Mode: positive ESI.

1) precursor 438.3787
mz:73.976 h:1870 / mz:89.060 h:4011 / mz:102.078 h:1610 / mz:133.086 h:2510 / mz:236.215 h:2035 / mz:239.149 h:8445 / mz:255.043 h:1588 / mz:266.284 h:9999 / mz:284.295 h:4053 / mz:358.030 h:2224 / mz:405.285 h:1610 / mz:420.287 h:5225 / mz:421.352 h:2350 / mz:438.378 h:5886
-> Tentative composition C23H52NO6+. This scan alone may not settle the call. The spectrum may be mixed. Elutes at 298 s. Collision energy 21.

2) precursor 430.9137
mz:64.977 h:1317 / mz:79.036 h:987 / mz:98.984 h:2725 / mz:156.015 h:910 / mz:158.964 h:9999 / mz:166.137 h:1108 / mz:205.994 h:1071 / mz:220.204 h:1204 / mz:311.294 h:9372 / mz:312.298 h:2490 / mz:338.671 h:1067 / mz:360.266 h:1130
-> Reads as inorganic or metal-containing ion. Estimated probability 0.80. The spectrum may be mixed. Elutes at 300 s. Collision energy 21.

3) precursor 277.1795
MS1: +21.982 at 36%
mz:68.901 h:322 / mz:95.001 h:333 / mz:157.128 h:335 / mz:163.902 h:280 / mz:221.117 h:1301 ann:C13H17O3+ (C4H8 lost) / mz:235.169 h:839 ann:C15H23O2+ (C2H2O lost) / mz:277.180 h:9999 ann:C17H25O3+ precursor
-> Tentative composition C17H25O3+. Estimated probability 0.65. Elutes at 292 s. Collision energy 21.

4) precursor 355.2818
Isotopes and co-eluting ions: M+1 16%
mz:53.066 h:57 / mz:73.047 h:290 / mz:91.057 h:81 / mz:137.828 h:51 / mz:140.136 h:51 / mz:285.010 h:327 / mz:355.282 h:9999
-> Reads as siloxane background ion. Estimated probability 0.95. Elutes at 288 s. Collision energy 21.

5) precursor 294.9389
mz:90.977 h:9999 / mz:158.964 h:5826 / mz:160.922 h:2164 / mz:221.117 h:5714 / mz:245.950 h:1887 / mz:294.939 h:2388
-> Reads as inorganic or metal-containing ion. Estimated probability 0.65. Elutes at 291 s. Collision energy 21.

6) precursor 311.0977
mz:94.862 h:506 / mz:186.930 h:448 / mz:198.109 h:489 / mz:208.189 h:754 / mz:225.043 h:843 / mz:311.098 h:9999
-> Reads as siloxane background ion. This scan alone may not settle the call. Estimated probability 0.93. Elutes at 297 s. Collision energy 21.

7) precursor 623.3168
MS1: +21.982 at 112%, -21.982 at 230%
mz:83.102 h:738 / mz:91.022 h:947 / mz:122.082 h:835 / mz:203.085 h:4567 ann:C16H11+ / mz:283.019 h:1406 ann:C6H13NaO9P+ / mz:289.101 h:784 / mz:341.305 h:1388 ann:C21H41O3+ / mz:341.332 h:857 / mz:385.731 h:945 / mz:443.253 h:1846 ann:C21H41NaO6P+ / mz:623.314 h:9999 ann:C27H53NaO12P+ precursor
-> A weak lead: LPI 18:0, C27H53O12P, [M+Na]+. This ion alone may not settle the call. Estimated probability 0.55. Elutes at 285 s. Collision energy 21.

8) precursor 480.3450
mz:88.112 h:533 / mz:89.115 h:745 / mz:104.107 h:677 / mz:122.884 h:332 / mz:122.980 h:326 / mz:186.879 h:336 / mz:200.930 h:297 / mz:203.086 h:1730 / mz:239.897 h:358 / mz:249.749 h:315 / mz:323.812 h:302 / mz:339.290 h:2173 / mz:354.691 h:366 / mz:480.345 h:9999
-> Tentative composition C24H51NO6P+. This scan alone may not settle the call. The spectrum may be mixed. Elutes at 295 s. Collision energy 21.

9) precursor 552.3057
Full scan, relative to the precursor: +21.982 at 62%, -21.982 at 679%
mz:76.932 h:669 / mz:84.969 h:817 / mz:102.128 h:757 ann:C6H16N+ / mz:105.070 h:1321 ann:C8H9+ / mz:114.126 h:648 / mz:120.966 h:848 / mz:146.107 h:898 / mz:164.008 h:2184 ann:C2H8NNaO4P+ / mz:313.174 h:688 / mz:389.304 h:2112 ann:C25H41O3+ / mz:411.286 h:879 ann:C25H40NaO3+ / mz:490.576 h:840 / mz:509.261 h:3742 / mz:552.305 h:9999 ann:C27H48NNaO7P+ precursor
-> Tentative composition C27H48NNaO7P+. Class: Glycerophospholipids. Estimated probability 0.66. Elutes at 284 s. Collision energy 21.

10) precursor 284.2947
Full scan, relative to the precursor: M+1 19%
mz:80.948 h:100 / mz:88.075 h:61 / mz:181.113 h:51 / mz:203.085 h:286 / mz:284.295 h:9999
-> Tentative composition C18H38NO+. Elutes at 288 s. Collision energy 21.

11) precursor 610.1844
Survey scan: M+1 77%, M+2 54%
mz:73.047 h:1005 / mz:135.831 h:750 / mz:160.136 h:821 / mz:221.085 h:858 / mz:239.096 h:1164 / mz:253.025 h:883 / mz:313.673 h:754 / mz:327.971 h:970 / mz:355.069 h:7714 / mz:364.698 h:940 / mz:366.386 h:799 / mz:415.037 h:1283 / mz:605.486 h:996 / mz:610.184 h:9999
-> Reads as siloxane background ion. This scan alone may not settle the call. Estimated probability 0.93. Elutes at 287 s. Collision energy 21.

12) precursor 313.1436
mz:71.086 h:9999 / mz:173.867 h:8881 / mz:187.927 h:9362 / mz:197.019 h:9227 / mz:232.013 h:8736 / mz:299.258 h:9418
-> Tentative composition C19H21O4+. This scan alone may not settle the call. Elutes at 297 s. Collision energy 21.

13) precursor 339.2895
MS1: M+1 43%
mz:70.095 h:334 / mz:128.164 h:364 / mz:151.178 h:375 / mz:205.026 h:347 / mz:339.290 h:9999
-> Tentative composition C21H39O3+. This scan alone may not settle the call. Elutes at 283 s. Collision energy 21.

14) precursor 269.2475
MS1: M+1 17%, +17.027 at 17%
mz:69.070 h:496 ann:C5H9+ / mz:81.070 h:507 ann:C6H9+ / mz:83.085 h:797 ann:C6H11+ / mz:97.101 h:841 ann:C7H13+ / mz:109.101 h:418 ann:C8H13+ / mz:121.101 h:803 ann:C9H13+ / mz:135.117 h:1270 ann:C10H15+ / mz:139.003 h:593 / mz:149.133 h:764 / mz:163.148 h:759 / mz:199.170 h:484 ann:C12H23O2+ (C5H10 lost) / mz:219.211 h:3851 ann:C16H27+ (CH6O2 lost) / mz:237.221 h:2131 ann:C16H29O+ (CH4O lost) / mz:269.247 h:9999 ann:C17H33O2+ precursor
-> The ion is C17H33O2+. Class: Fatty Acyls. Estimated probability 1.00. Elutes at 286 s. Collision energy 21.

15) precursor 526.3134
mz:88.040 h:2198 ann:C3H6NO2+ / mz:89.060 h:3957 ann:C4H9O2+ / mz:106.050 h:2353 ann:C3H8NO3+ / mz:133.086 h:4475 ann:C6H13O3+ / mz:177.112 h:1097 ann:C8H17O4+ / mz:179.148 h:1004 / mz:327.201 h:3510 / mz:341.305 h:9999 ann:C21H41O3+ / mz:354.301 h:1128 ann:C21H40NO3+ / mz:385.273 h:2209 / mz:421.272 h:3261 ann:C21H42O6P+ / mz:483.247 h:1952 / mz:508.305 h:1354 / mz:526.315 h:4748 ann:C24H49NO9P+ precursor
-> Likely the lipid LPS 18:0 (C24H48NO9P, [M+H]+). Estimated probability 0.86. The spectrum may be mixed. Elutes at 286 s. Collision energy 21.

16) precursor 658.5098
mz:80.872 h:1915 / mz:82.939 h:1988 / mz:89.060 h:3728 ann:C4H9O2+ / mz:133.086 h:4067 ann:C6H13O3+ / mz:177.112 h:2328 ann:C8H17O4+ / mz:196.989 h:1909 / mz:222.810 h:2035 / mz:386.099 h:2107 / mz:658.512 h:9999 ann:C33H72NO11+ precursor
-> Likely formula C33H68O11 ([M+NH4]+, ion C33H72NO11+). Estimated probability 0.70. Elutes at 288 s. Collision energy 21.
Candidates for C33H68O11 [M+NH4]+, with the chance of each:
- C13-Alcohol-10-ethoxylate, CCCCCCCCCCCCCOCCOCCOCCOCCOCCOCCOCCOCCOCCOCCO: 20%
- not listed: 80%

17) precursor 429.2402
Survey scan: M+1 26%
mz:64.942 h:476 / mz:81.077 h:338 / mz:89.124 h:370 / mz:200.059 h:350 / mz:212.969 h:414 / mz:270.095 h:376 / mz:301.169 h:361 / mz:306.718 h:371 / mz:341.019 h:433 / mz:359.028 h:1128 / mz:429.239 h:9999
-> Reads as siloxane background ion. This scan alone may not settle the call. Estimated probability 0.93. Elutes at 284 s. Collision energy 21.

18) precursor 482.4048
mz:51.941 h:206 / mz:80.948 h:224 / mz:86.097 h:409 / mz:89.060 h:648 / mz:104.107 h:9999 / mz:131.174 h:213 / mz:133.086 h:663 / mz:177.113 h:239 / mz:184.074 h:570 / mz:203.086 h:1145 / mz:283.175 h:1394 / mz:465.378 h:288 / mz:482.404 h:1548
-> No annotation. The spectrum may be mixed. Elutes at 298 s. Collision energy 21.

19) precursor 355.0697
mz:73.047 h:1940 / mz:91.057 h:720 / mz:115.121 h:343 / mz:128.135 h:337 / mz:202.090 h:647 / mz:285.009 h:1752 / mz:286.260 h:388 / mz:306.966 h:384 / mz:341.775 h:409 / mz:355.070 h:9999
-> Reads as siloxane background ion. Estimated probability 0.95. The spectrum may be mixed. Elutes at 294 s. Collision energy 21.

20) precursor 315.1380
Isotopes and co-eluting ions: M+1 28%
mz:75.044 h:280 ann:C3H7O2+ / mz:117.070 h:311 ann:C9H9+ / mz:148.946 h:248 / mz:185.117 h:442 / mz:216.927 h:202 / mz:273.091 h:1640 ann:C19H13O2+ (C3H6 lost) / mz:283.222 h:226 / mz:293.080 h:235 / mz:315.138 h:9999 ann:C22H19O2+ precursor
-> Tentative composition C22H19O2+. This scan alone may not settle the call. Estimated probability 0.89. Elutes at 300 s. Collision energy 21.

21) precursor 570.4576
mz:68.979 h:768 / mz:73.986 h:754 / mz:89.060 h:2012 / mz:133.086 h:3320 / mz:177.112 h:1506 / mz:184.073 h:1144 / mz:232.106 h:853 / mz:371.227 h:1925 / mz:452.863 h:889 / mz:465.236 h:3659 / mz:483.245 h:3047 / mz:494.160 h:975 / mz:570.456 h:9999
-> No annotation. Elutes at 291 s. Collision energy 21.

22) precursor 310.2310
mz:67.087 h:419 / mz:83.119 h:456 / mz:88.058 h:518 / mz:109.024 h:566 / mz:125.108 h:1958 ann:C7H13N2+ / mz:207.185 h:5170 ann:C13H23N2+ / mz:292.227 h:509 / mz:310.231 h:9999 ann:C17H32N3S+ precursor
-> Tentatively N,N'-dicyclohexylthiomorpholine-4-carboximidamide, C1CCC(N=C(NC2CCCCC2)N2CCSCC2)CC1 (C17H31N3S, [M+H]+). This scan alone may not settle the call. Estimated probability 0.52. Elutes at 292 s. Collision energy 21.
Candidates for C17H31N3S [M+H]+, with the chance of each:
- N,N'-dicyclohexylthiomorpholine-4-carboximidamide, C1CCC(N=C(NC2CCCCC2)N2CCSCC2)CC1: 52%
- not listed: 48%

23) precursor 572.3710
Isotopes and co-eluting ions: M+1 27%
mz:71.055 h:606 / mz:133.173 h:579 / mz:184.073 h:9999 ann:C5H15NO4P+ / mz:231.258 h:684 / mz:442.108 h:621 / mz:553.307 h:587 / mz:572.371 h:6435 ann:C30H55NO7P+ precursor
-> Tentative composition C30H55NO7P+. Estimated probability 0.67. Elutes at 283 s. Collision energy 21.

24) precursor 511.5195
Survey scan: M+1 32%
mz:88.112 h:849 ann:C5H14N+ / mz:89.060 h:708 / mz:162.199 h:760 / mz:193.181 h:739 / mz:252.091 h:630 / mz:256.263 h:9999 ann:C16H34NO+ / mz:327.202 h:977
-> Tentative composition C32H67N2O2+. Estimated probability 0.79. Elutes at 302 s. Collision energy 21.

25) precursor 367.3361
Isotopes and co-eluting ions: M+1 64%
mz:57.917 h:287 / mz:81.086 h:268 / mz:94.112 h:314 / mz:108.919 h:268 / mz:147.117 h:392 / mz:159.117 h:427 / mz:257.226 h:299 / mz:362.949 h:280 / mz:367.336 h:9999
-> The ion is C27H43+. This scan alone may not settle the call. Elutes at 295 s. Collision energy 21.

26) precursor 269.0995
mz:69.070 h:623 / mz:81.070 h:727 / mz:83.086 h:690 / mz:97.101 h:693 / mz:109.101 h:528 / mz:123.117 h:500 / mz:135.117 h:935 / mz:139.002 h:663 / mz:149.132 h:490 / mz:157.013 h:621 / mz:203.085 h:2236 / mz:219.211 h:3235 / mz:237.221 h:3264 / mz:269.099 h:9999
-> Tentative composition C11H18NaO6+. The call may need more than this one scan. The spectrum may be mixed. Elutes at 288 s. Collision energy 21.

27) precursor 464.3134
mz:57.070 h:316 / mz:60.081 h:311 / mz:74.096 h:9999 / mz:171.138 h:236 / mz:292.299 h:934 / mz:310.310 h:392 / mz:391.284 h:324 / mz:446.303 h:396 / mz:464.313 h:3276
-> Tentative formulas, best first: C23H47NO6P+, score 0.93. If right, neutral C23H46NO6P, [M+H]+. Under C23H47NO6P+: fragment formulas: 292.299 C20H38N+, 74.096 C4H12N+. The spectrum may be mixed. Elutes at 299 s. Collision energy 21.

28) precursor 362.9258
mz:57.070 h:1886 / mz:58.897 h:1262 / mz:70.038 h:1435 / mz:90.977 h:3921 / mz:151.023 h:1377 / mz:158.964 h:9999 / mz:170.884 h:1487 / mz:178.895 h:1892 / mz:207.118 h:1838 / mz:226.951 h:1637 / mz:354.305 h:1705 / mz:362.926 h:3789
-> Reads as inorganic or metal-containing ion. Estimated probability 0.65. Elutes at 293 s. Collision energy 21.

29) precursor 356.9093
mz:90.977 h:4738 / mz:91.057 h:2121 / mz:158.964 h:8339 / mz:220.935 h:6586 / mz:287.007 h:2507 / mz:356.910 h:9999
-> Reads as inorganic or metal-containing ion. Estimated probability 0.80. Elutes at 282 s. Collision energy 21.

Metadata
Species: Homo sapiens; human cytomegalovirus
Mass spectrometer: Thermo Orbitrap Exploris 240
Study design: Human foreskin fibroblasts infected with HCMV were treated with the viral DNA synthesis inhibitor phosphonoacetic acid or water vehicle. The study tests whether late viral gene expression is required for the increase in phosphatidylcholine lipids seen in infection.
Treatment: HCMV infection with vehicle (water)
Material: cultured primary fibroblast cells
Method: positive mode, reversed phase C18
Time: 72 hours post infection
Strain: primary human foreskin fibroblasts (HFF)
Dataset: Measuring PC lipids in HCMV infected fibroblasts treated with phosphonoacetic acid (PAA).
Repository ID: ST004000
